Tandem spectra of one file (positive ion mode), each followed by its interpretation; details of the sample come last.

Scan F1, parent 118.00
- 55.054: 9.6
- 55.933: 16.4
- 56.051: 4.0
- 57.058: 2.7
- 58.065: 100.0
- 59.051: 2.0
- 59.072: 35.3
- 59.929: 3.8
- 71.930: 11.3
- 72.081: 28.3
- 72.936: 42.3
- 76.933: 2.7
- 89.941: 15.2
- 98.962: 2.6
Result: Likely inorganic or metal-containing ion. This scan alone may not settle the call. Estimated probability 0.78. Observed at 4.4 min.

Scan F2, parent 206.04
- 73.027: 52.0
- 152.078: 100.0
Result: Likely inorganic or metal-containing ion. This scan alone may not settle the call. Estimated probability 0.78. Observed at 4.4 min.

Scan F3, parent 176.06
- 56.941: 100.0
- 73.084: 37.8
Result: Likely inorganic or metal-containing ion. This scan alone may not settle the call. Estimated probability 0.78. Observed at 4.5 min.

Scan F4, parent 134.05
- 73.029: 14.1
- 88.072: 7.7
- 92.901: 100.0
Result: Likely inorganic or metal-containing ion. This scan alone may not settle the call. Estimated probability 0.78. Observed at 4.5 min.

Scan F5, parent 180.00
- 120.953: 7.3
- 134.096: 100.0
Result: Likely inorganic or metal-containing ion. This scan alone may not settle the call. Estimated probability 0.78. Observed at 4.5 min.

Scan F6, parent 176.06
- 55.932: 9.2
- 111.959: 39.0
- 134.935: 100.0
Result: Likely inorganic or metal-containing ion. This scan alone may not settle the call. Estimated probability 0.78. Observed at 4.5 min.

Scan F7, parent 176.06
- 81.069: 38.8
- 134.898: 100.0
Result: Likely inorganic or metal-containing ion. This scan alone may not settle the call. Estimated probability 0.78. Observed at 4.6 min.

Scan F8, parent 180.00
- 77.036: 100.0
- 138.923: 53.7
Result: Likely inorganic or metal-containing ion. This scan alone may not settle the call. Estimated probability 0.78. Observed at 4.6 min.

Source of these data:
Organism: Mus musculus
Instrument: ABI Sciex 5600 TripleTOF
Run details: material: serum; treatment: none (chow diet); genotype: Ahr heterozygous (Ahr+/-); chromatography: Reversed phase; ACQUITY UPLC BEH C18 (100 x 2.1mm,1.7um)
Data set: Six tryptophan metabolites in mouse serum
